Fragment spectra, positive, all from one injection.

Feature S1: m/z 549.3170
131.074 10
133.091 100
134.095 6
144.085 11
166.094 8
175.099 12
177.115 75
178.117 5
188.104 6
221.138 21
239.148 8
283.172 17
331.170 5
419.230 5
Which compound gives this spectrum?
Best ion formula, uncertain: C26H49N2O8S+. A better scan would help confirm this. (p = 0.74). Retention 3.8 min.
Peaks:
331.170 C15H27N2O4S+
221.138 C10H21O5+
144.085 C7H14NS+

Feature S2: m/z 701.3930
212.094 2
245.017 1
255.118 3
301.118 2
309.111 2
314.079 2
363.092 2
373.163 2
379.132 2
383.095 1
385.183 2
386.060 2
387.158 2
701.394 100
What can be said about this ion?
Likely HO-PEG15-OH, OCCOCCOCCOCCOCCOCCOCCOCCOCCOCCOCCOCCOCCOCCOCCO (C30H62O16, [M+Na]+). This ion alone may not settle the call. (p = 0.78). Retention 3.4 min.

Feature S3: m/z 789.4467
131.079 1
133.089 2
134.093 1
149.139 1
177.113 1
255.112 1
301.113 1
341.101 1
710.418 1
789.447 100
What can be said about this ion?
Best ion formula, uncertain: C34H70NaO18+. This ion alone may not settle the call. Retention 3.5 min.

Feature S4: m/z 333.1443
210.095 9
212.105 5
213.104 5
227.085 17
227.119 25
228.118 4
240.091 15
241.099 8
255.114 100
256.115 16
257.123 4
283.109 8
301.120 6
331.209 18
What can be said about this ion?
C17H21N2O5+; most likely C17H20N2O5 as [M+H]+. No structure assigned. (p = 0.88). Retention 3.6 min.
Peaks:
301.120 C16H17N2O4+ loss of CH4O
283.109 C16H15N2O3+ loss of CH6O2
255.114 C15H15N2O2+ loss of C2H6O3
241.099 C14H13N2O2+ loss of C3H8O3
227.119 C14H15N2O+ loss of C3H6O4
213.104 C13H13N2O+ loss of C4H8O4

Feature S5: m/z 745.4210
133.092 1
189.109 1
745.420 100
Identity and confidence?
Best ion formula, uncertain: C32H66NaO17+. This ion alone may not settle the call. Retention 3.5 min.

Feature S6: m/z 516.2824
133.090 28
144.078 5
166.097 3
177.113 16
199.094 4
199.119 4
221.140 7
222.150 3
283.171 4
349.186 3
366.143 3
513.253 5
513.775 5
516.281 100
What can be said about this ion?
Best ion formula, uncertain: C26H44NO7S+. The selected precursor is its M+2 isotope peak. (p = 0.59). Retention 3.8 min.

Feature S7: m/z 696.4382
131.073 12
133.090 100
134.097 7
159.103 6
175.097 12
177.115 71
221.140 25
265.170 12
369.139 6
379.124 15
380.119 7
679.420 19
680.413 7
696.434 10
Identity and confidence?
Best ion formula, uncertain: C30H66NO16+. (p = 0.82). Retention 3.4 min.
Peaks:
696.434 C30H66NO16+ (precursor)
380.119 C14H22NO11+
379.124 C15H23O11+
369.139 C14H25O11+
175.097 C8H15O4+

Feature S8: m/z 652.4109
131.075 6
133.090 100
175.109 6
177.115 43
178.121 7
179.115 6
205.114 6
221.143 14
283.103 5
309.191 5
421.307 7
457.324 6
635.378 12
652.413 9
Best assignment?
Best ion formula, uncertain: C28H62NO15+. (p = 0.89). Retention 3.3 min.
Peaks:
652.413 C28H62NO15+ (precursor)
635.378 C28H59O15+ loss of NH3
309.191 C14H29O7+
283.103 C10H19O9+

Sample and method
Source given for the study: animalia
Instrument: maXis
Preparation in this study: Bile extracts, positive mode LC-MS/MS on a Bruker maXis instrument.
Material: bile
Method: positive mode LC-MS/MS, maXis
Dataset: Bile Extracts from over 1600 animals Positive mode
